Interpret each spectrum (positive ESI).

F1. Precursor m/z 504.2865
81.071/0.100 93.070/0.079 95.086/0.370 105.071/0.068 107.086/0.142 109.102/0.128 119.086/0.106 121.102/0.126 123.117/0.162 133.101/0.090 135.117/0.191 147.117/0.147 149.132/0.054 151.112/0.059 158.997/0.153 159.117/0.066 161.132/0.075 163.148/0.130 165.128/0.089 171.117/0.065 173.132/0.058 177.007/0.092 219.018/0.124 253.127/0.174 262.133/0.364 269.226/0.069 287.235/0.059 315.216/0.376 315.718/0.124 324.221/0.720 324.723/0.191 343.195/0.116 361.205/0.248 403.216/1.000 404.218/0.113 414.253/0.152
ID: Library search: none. No formula scored well. Low-mass fragments fit 173.132 C13H17+, 171.117 C13H15+, 165.128 C11H17O+, 163.148 C12H19+, 161.132 C12H17+, 159.117 C12H15+, 149.132 C11H17+, 147.117 C11H15+, 135.117 C10H15+, 133.101 C10H13+, 123.117 C9H15+, 121.102 C9H13+, 119.086 C9H11+, 109.102 C8H13+, 107.086 C8H11+, 105.071 C8H9+, 95.086 C7H11+, 93.070 C7H9+, 81.071 C6H9+. Observed at 5.9 min.

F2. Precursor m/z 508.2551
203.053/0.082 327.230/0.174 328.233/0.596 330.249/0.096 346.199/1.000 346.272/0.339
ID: Tentative composition C26H38NO9+. A better scan would help confirm this. Observed at 5.9 min.

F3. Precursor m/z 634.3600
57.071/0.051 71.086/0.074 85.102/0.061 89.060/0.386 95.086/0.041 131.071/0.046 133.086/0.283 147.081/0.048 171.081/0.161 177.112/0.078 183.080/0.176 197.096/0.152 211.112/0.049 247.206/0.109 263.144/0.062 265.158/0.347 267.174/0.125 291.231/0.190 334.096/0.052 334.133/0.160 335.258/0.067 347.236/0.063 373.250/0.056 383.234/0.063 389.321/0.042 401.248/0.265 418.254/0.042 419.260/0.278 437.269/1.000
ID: Tentative composition C34H52NO10+. (p = 0.54). Observed at 6.3 min.
Assigned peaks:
  437.269 C28H37O4+
  389.321 C29H41+
  335.258 C21H35O3+
  267.174 C19H23O+
  265.158 C19H21O+
  263.144 C19H19O+
  247.206 C17H27O+
  211.112 C15H15O+
  197.096 C14H13O+
  183.080 C13H11O+
  171.081 C12H11O+
  147.081 C10H11O+
  131.071 C6H11O3+
  95.086 C7H11+
  85.102 C6H13+
  71.086 C5H11+
  57.071 C4H9+
Structure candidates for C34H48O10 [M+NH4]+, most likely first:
  CC1=C(COC2OC(CO)C(O)C(O)C2O)C(=O)OC(C(C)C2CCC3C4C(O)C=C5CC=CC(=O)C5(C)C4CCC23C)C1 0.13
  not listed 0.87

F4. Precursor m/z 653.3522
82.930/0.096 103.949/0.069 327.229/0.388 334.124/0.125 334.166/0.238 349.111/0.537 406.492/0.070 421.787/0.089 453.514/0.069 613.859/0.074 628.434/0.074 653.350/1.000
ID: Likely formula C32H54O12 ([M+Na]+, ion C32H54NaO12+). Likely class: Prenol lipids. A better scan would help confirm this. (p = 0.92). Observed at 6.3 min.
Assigned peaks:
  653.350 precursor
  349.111 C12H22NaO10+
  327.229 C20H32NaO2+

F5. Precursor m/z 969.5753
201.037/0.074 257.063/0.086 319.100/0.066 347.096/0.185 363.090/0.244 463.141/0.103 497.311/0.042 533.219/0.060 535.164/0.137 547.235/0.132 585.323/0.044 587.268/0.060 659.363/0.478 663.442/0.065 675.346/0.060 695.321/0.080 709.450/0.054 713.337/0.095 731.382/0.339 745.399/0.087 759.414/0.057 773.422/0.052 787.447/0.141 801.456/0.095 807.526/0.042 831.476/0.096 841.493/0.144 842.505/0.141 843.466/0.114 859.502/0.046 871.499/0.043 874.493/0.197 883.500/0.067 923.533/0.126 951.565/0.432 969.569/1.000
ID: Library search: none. No formula scored well. Precursor loses H2O to 951.565, C2H6O to 923.533. Observed at 8.1 min.

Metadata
Organism or sample type: Nicotiana tabacum
Acquired on: Orbitrap Fusion
Study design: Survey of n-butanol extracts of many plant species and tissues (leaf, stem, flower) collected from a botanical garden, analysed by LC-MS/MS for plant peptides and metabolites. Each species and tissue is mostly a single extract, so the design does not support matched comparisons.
Setting: botanical garden, adult live plants
Material: flower
Title: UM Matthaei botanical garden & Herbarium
Tags: Plant peptides
